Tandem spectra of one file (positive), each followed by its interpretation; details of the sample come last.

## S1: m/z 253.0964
S (above 25% of base peak): 180.0807 [C13H10N+] / 210.0912 [C14H12NO+]
M (5-25%): 182.0964 [C13H12N+] / 208.0756 [C14H10NO+] / 253.0968 [C15H13N2O2+ (precursor)]
Best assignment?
Tentatively Oxcarbazepine, NC(=O)N1c2ccccc2CC(=O)c2ccccc21 (C15H12N2O2, [M+H]+). Likely class: Benzazepines. tR 838 s.
Ranked candidates for C15H12N2O2 [M+H]+: Oxcarbazepine, NC(=O)N1c2ccccc2CC(=O)c2ccccc21, p=60%; Carbamazepine-10,11-epoxide, NC(=O)N1c2ccccc2C2OC2c2ccccc21, p=19%; something else, p=21%

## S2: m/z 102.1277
S (above 25% of base peak): 102.1277 [C6H16N+ (precursor)]
M (5-25%): 58.0652 [C3H8N+] / 74.0964 [C4H12N+]
W (below 5%): 56.0496 / 57.0700 [C4H9+] / 60.0445 / 60.0809 [C3H10N+] / 72.0808 [C4H10N+] / 74.0600 / 85.0283
What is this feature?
Likely Triethylamine, CCN(CC)CC (C6H15N, [M+H]+). Likely class: Organonitrogen compounds. tR 839 s.
Ranked candidates for C6H15N [M+H]+: Triethylamine, CCN(CC)CC, p=76%; something else, p=24%

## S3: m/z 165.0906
S (above 25% of base peak): 104.9633 / 119.0855 [C9H11+] / 121.0647 [C8H9O+] / 122.9738 / 147.0803 [C10H11O+] / 165.0909 [C10H13O2+ (precursor)]
M (5-25%): 90.9477 / 91.0542 [C7H7+] / 93.0699 [C7H9+] / 105.0698 [C8H9+] / 106.0732 / 107.0855 [C8H11+] / 109.1012 [C8H13+] / 119.0189 / 123.0803 [C8H11O+] / 132.9581 / 137.0960 [C9H13O+] / 150.9687
Best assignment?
Ion formula C10H13O2+; adduct and structure open. May be an in-source fragment. tR 841 s.

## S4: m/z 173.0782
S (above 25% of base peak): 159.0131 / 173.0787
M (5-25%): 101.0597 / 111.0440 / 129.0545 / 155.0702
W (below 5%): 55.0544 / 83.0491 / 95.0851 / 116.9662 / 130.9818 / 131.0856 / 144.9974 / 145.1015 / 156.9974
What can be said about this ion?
Ion formula probably C6H14NaO4+. The call may need more than this one scan. tR 842 s.

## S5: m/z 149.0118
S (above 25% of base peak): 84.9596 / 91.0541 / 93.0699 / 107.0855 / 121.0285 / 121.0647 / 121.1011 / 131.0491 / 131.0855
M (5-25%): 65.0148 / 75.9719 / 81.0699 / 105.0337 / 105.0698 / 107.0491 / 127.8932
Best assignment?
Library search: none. No formula scored well. tR 842 s.

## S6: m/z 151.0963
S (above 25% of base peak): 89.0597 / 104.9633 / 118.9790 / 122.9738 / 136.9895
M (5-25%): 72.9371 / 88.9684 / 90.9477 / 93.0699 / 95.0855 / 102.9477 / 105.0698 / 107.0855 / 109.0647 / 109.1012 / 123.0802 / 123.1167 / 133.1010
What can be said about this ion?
Likely formula C6H14O4 ([M+H]+, ion C6H15O4+). Some main peaks are unassigned, so the spectrum may be mixed. tR 843 s.

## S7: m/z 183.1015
S (above 25% of base peak): 93.0700 [C7H9+] / 95.0855 [C7H11+] / 98.9841 / 121.0647 [C8H9O+] / 123.0803 [C8H11O+] / 127.0154 / 137.0960 [C9H13O+] / 137.1323 / 155.0467 / 165.0910 [C10H13O2+] / 183.1015 [C10H15O3+ (precursor)]
M (5-25%): 89.0597 [C4H9O2+] / 95.0491 [C6H7O+] / 109.1012 [C8H13+] / 125.0597 [C7H9O2+] / 127.0753 [C7H11O2+] / 147.0803 [C10H11O+] / 165.1270
What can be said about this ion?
Likely formula C10H14O3 ([M+H]+, ion C10H15O3+). tR 843 s.

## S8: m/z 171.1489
S (above 25% of base peak): 89.0710 [C3H9N2O+] / 171.1491 [C9H19N2O+ (precursor)]
M (5-25%): 57.0700 [C4H9+] / 72.0444 [C3H6NO+] / 83.0855 [C6H11+] / 125.0960 [C8H13O+] / 143.0855 / 153.0907 / 157.0177
W (below 5%): 69.0700 [C5H9+] / 73.0284 / 87.0441 / 93.0699 [C7H9+] / 107.0856 [C8H11+] / 109.1011 [C8H13+] / 111.0804 [C7H11O+] / 115.0389 / 156.0937
Identity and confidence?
Tentatively 3-Cyclohexyl-1,1-dimethylurea, CN(C)C(=O)NC1CCCCC1 or a related isomer (C9H18N2O, [M+H]+). tR 843 s.
Ranked candidates for C9H18N2O [M+H]+: 3-Cyclohexyl-1,1-dimethylurea, CN(C)C(=O)NC1CCCCC1, p=29%; something else, p=71%

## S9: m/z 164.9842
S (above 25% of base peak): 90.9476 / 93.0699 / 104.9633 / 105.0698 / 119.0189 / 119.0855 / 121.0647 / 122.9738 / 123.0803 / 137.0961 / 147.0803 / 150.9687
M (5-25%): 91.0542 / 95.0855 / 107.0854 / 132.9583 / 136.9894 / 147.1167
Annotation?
Likely iron adduct ion: FeC3H9O4+. A better scan would help confirm this. tR 844 s.

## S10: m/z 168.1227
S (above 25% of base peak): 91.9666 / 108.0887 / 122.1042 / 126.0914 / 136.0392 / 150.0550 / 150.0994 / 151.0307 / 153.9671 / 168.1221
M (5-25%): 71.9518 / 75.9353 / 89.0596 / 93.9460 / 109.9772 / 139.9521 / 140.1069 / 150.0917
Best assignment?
Ion formula probably C6H18NO4+. Another ion of the same compound would help confirm this. tR 844 s.

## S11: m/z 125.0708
S (above 25% of base peak): 125.0709 [C6H9N2O+ (precursor)]
M (5-25%): 96.0682
W (below 5%): 55.0180 [C3H3O+] / 55.0544 [C4H7+] / 69.0335 [C4H5O+] / 69.0699 [C5H9+] / 79.0542 / 80.0494 [C5H6N+] / 81.0698 / 83.0491 [C5H7O+] / 83.0603 [C4H7N2+] / 95.0605 [C5H7N2+] / 97.0647 / 97.0760 [C5H9N2+] / 107.0490 / 107.0855 / 111.0199 / 111.0235
Identity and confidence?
Likely formula C6H8N2O ([M+H]+, ion C6H9N2O+). tR 848 s.
Ranked candidates for C6H8N2O [M+H]+: Cn1cnc(CC=O)c1, p=23%; 2-(3-methylimidazol-4-yl)acetaldehyde, Cn1cncc1CC=O, p=7%; something else, p=70%

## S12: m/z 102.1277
S (above 25% of base peak): 102.1277 [C6H16N+ (precursor)]
M (5-25%): 58.0652 [C3H8N+] / 74.0964 [C4H12N+]
W (below 5%): 56.0496 / 57.0700 [C4H9+] / 60.0809 [C3H10N+] / 72.0807 [C4H10N+] / 74.0600 / 85.0284
What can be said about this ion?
Likely Triethylamine, CCN(CC)CC (C6H15N, [M+H]+). Likely class: Organonitrogen compounds. tR 850 s.
Ranked candidates for C6H15N [M+H]+: Triethylamine, CCN(CC)CC, p=76%; something else, p=24%

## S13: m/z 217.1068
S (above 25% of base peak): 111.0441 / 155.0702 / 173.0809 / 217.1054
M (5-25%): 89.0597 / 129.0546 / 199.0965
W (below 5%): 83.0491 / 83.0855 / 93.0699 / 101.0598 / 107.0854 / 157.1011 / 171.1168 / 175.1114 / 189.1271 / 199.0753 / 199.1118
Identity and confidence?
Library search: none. Tentative formulas, best first: C10H17O5+ 0.90. Top candidate: [M+H]+ of C10H16O5. If C10H17O5+: fragment formulas: 199.0965 C10H15O4+, 173.0809 C8H13O4+, 155.0702 C8H11O3+, 129.0546 C6H9O3+, 111.0441 C6H7O2+, 107.0854 C8H11+, 101.0598 C5H9O2+, 93.0699 C7H9+, 89.0597 C4H9O2+, 83.0855 C6H11+, 83.0491 C5H7O+. tR 852 s.

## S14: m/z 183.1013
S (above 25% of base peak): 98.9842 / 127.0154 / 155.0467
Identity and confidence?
Ion formula C10H15O3+; adduct and structure open. A better scan would help confirm this. Some main peaks are unassigned, so the spectrum may be mixed. tR 854 s.

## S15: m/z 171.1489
S (above 25% of base peak): 89.0709 [C3H9N2O+] / 171.1490 [C9H19N2O+ (precursor)]
M (5-25%): 57.0700 [C4H9+] / 72.0444 [C3H6NO+] / 83.0854 [C6H11+] / 125.0961 [C8H13O+] / 143.0856 / 153.0909 / 157.0177
W (below 5%): 69.0699 [C5H9+] / 73.0284 / 87.0441 / 95.0856 [C7H11+] / 107.0854 [C8H11+] / 111.0802 [C7H11O+] / 115.0389 / 129.0698 / 156.0931
What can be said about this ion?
Tentatively 3-Cyclohexyl-1,1-dimethylurea, CN(C)C(=O)NC1CCCCC1 or a related isomer (C9H18N2O, [M+H]+). tR 855 s.
Ranked candidates for C9H18N2O [M+H]+: 3-Cyclohexyl-1,1-dimethylurea, CN(C)C(=O)NC1CCCCC1, p=29%; something else, p=71%

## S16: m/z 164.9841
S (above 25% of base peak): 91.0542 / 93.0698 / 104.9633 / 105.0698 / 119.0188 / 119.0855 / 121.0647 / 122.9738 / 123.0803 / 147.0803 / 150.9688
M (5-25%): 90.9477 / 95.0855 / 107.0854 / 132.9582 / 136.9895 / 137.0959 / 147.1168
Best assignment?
Likely iron adduct ion: FeC3H9O4+. A better scan would help confirm this. tR 857 s.

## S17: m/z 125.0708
S (above 25% of base peak): 125.0709 [C6H9N2O+ (precursor)]
M (5-25%): 96.0682
W (below 5%): 55.0180 [C3H3O+] / 55.0544 [C4H7+] / 64.0734 / 69.0335 [C4H5O+] / 70.0650 [C4H8N+] / 79.0542 / 81.0698 / 82.0654 [C5H8N+] / 83.0491 [C5H7O+] / 95.0604 [C5H7N2+] / 97.0648 / 97.0760 [C5H9N2+] / 107.0490 / 107.0602 [C6H7N2+] / 107.0854 / 111.0201
What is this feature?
Likely formula C6H8N2O ([M+H]+, ion C6H9N2O+). tR 859 s.
Ranked candidates for C6H8N2O [M+H]+: Cn1cnc(CC=O)c1, p=23%; 2-(3-methylimidazol-4-yl)acetaldehyde, Cn1cncc1CC=O, p=7%; something else, p=70%

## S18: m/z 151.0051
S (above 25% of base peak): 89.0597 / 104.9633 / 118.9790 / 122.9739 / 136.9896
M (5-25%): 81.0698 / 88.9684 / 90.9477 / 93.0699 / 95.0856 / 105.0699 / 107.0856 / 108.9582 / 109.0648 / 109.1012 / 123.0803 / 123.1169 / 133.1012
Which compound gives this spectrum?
Likely inorganic or metal-containing ion. tR 860 s.

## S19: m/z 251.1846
S (above 25% of base peak): 59.0493 [C3H7O+] / 87.0805 [C5H11O+] / 233.1533
M (5-25%): 73.0647 [C4H9O+] / 89.0597 [C4H9O2+] / 98.9842 / 99.0440 [C5H7O2+] / 117.0910 [C6H13O2+] / 163.1119 [C11H15O+] / 167.1066 [C10H15O2+] / 173.1325 / 175.1116 / 191.1064 / 191.1432 / 205.1223 / 205.1587 / 215.1426 / 233.1169
What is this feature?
Ion formula probably C12H27O5+. tR 860 s.
Ranked candidates for C12H26O5 [M+H]+: Tetrapropylene glycol, CC(O)COC(C)COC(C)COC(C)CO, p=21%; CC(O)COC(C)COCC(C)OCC(C)O, p=7%; 1-[3-[3-(2-hydroxypropoxy)propoxy]propoxy]propan-2-ol, CC(O)COCCCOCCCOCC(C)O, p=4%; something else, p=68%

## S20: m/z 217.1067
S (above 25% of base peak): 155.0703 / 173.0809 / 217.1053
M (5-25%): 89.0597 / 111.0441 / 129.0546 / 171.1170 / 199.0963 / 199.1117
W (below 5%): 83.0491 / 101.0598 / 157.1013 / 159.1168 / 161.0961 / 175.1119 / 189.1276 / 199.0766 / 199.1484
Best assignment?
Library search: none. Tentative formulas, best first: C10H17O5+ 0.88. Top candidate: [M+H]+ of C10H16O5. If C10H17O5+: peaks explained: 199.0963 C10H15O4+, 173.0809 C8H13O4+, 155.0703 C8H11O3+, 129.0546 C6H9O3+, 111.0441 C6H7O2+, 101.0598 C5H9O2+, 89.0597 C4H9O2+, 83.0491 C5H7O+. tR 863 s.

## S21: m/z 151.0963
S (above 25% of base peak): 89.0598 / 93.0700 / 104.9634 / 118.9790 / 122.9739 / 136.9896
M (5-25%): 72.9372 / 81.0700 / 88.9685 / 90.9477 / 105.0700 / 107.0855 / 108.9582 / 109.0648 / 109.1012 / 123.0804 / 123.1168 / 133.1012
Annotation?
Likely formula C6H14O4 ([M+H]+, ion C6H15O4+). Some main peaks are unassigned, so the spectrum may be mixed. tR 865 s.

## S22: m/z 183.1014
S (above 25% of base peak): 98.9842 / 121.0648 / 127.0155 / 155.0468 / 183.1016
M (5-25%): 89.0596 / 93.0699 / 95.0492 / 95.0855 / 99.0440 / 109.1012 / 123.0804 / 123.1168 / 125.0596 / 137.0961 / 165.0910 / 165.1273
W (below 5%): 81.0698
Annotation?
Likely formula C10H14O3 ([M+H]+, ion C10H15O3+). Some main peaks are unassigned, so the spectrum may be mixed. tR 865 s.

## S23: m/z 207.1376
S (above 25% of base peak): 147.1168 [C11H15+] / 149.0961 [C10H13O+] / 189.0911 / 189.1275 [C13H17O+] / 207.1380 [C13H19O2+ (precursor)]
M (5-25%): 93.0699 [C7H9+] / 105.0697 [C8H9+] / 107.0855 [C8H11+] / 119.0855 [C9H11+] / 121.1012 [C9H13+] / 123.0804 [C8H11O+] / 133.1011 [C10H13+] / 137.0961 [C9H13O+] / 147.0803 [C10H11O+] / 151.0752 [C9H11O2+] / 161.0962 [C11H13O+] / 161.1324 [C12H17+] / 165.1275 [C11H17O+]
What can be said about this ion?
Likely formula C13H18O2 ([M+H]+, ion C13H19O2+). tR 865 s.
Ranked candidates for C13H18O2 [M+H]+: 4-Oxo-b-ionone, CC(=O)C=CC1=C(C)C(=O)CCC1(C)C, p=7%; CC1=CCC2(O1)C(C)=CC(=O)CC2(C)C, p=6%; 3,5,5-trimethyl-4-[(E)-3-oxobut-1-enyl]cyclohex-3-en-1-one, CC(=O)C=CC1=C(C)CC(=O)CC1(C)C, p=5%; something else, p=82%

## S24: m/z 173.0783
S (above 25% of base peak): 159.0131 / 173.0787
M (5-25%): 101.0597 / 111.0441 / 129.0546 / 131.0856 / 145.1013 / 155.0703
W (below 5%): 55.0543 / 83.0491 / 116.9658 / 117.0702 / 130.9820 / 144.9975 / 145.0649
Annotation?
Ion formula probably C6H14NaO4+. The call may need more than this one scan. tR 865 s.

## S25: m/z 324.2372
S (above 25% of base peak): 59.0493 [C3H7O+] / 115.0753 [C6H11O2+] / 117.0910 [C6H13O2+] / 169.0050 / 214.0264
M (5-25%): 57.0337 [C3H5O+] / 69.0700 [C5H9+] / 89.0597 [C4H9O2+] / 97.0647 [C6H9O+] / 110.0185 / 111.0263 / 138.0373 / 141.0104 / 154.0319 / 156.0477 / 168.0211 / 289.1437 / 289.1792
What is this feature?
Ion formula probably C15H34NO6+. tR 866 s.

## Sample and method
Acquired on: Q Exactive HF
Study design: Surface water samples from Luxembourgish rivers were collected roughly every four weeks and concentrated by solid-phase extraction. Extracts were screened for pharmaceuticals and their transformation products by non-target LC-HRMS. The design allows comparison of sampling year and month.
Method: LC-HRMS Q Exactive HF, positive mode
Setting: river, Luxembourg monitoring
Material: river surface water
Extract: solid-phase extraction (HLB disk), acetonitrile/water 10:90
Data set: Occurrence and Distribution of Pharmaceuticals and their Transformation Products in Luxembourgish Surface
